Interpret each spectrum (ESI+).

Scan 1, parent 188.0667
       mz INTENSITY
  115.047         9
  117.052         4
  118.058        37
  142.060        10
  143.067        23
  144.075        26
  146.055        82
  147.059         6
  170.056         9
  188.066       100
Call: Neutral losses: H2O to 170.056, C2H2O to 146.055. Low-mass fragments fit 144.075 C5H10N3O2+, 142.060 C5H8N3O2+. RT = 0.7 min

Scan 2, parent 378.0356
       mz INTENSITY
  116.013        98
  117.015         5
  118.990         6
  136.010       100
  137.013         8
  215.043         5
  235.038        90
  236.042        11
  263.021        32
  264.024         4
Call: No confident match or formula. RT = 1.3 min

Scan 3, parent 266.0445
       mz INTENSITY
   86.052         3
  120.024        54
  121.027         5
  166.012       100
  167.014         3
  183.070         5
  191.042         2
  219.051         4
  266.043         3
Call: Candidate ion formulas, none certain: C7H12N3O6S+ (score 0.11, explains 67%). RT = 1.5 min

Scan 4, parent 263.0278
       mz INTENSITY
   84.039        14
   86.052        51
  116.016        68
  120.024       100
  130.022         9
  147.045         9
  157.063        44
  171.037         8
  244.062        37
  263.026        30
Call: Not annotated. RT = 1.6 min

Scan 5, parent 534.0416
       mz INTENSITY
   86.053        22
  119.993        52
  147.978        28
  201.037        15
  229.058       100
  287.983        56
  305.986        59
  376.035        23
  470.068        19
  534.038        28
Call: Best ion formula, uncertain: C22H18Cl2N5O5S+. RT = 1.7 min.
Peak assignments: 119.993 C2H2NO5+; 147.978 C4H3ClNO3+; 470.068 C21H17ClN5O4S+ loss of CHClO; 534.038 precursor

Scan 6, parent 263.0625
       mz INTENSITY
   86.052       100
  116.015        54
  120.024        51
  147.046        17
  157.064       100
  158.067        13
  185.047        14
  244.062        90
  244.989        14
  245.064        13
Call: Candidate ion formulas, none certain: C13H9F2N2O2+ (score 0.12, explains 53%). RT = 1.8 min

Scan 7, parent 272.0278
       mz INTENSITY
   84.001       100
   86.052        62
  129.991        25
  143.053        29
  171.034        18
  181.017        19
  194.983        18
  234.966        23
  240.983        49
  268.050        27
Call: Unknown. RT = 1.8 min

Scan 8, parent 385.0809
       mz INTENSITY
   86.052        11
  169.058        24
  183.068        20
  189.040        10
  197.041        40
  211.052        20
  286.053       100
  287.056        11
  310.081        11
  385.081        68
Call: Candidate ion formulas, none certain: C17H16F3N2O3S+ (score 0.24, explains 100%). RT = 1.9 min

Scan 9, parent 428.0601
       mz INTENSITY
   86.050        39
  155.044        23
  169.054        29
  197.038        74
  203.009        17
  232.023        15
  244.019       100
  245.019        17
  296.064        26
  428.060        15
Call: Low-mass fragments fit 155.044 C6H7N2O3+. RT = 2.1 min

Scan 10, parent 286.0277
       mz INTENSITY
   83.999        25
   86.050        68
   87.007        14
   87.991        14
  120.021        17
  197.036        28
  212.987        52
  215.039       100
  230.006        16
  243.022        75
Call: Neutral losses: HNCO to 243.022. Low-mass fragments fit 87.007 C3H3O3+. RT = 2.2 min

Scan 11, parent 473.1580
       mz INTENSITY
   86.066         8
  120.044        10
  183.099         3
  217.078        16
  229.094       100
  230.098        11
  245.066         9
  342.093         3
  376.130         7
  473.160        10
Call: Unassigned. RT = 2.7 min

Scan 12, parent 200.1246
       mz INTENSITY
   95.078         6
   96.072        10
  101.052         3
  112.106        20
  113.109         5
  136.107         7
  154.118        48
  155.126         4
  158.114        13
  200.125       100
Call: Neutral losses: C2H2O to 158.114, CH2O2 to 154.118. RT = 2.7 min

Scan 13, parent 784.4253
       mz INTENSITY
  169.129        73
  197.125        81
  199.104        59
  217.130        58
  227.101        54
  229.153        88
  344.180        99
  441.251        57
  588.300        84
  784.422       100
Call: C39H58N7O10+; most likely C39H57N7O10 as [M+H]+. No structure assigned. This scan alone may not settle the call. RT = 2.8 min.
Peak assignments: 197.125 C5H17N4O4+; 199.104 C4H15N4O5+; 227.101 C10H15N2O4+; 229.153 C11H21N2O3+; 784.422 precursor

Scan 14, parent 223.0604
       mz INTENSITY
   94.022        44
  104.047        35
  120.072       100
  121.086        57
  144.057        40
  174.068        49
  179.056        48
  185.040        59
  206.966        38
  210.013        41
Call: Unassigned. RT = 4.2 min

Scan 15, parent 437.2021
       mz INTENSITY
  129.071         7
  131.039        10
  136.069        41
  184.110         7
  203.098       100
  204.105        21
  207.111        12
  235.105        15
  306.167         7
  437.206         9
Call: Ion formula C20H29N4O7+; adduct and structure open. This scan alone may not settle the call. RT = 7.8 min

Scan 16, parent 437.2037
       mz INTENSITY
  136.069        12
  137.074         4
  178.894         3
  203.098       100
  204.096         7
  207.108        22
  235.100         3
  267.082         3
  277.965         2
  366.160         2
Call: Ion formula C20H29N4O7+; adduct and structure open. This scan alone may not settle the call. RT = 8.4 min

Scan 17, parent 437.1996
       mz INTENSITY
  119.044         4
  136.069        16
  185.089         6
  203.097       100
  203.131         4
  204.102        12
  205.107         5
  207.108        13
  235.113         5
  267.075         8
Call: Best ion formula, uncertain: C20H29N4O7+. This scan alone may not settle the call. RT = 9.0 min

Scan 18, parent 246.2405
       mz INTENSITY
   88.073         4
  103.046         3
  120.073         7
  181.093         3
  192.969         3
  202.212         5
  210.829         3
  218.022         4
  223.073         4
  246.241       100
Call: Best ion formula, uncertain: C14H32NO2+. This scan alone may not settle the call. RT = 11.4 min

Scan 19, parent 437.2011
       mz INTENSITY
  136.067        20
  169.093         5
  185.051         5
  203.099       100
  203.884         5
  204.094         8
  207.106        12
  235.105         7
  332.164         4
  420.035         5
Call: Best ion formula, uncertain: C20H29N4O7+. This scan alone may not settle the call. RT = 11.8 min

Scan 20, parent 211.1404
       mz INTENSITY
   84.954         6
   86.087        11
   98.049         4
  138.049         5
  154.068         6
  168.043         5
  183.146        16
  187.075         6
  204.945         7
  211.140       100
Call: Neutral losses: CO to 183.146. RT = 12.4 min

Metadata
Instrument: maXis
Run type: blank
Method: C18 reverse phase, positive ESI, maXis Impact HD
Study: HMP cultures full set
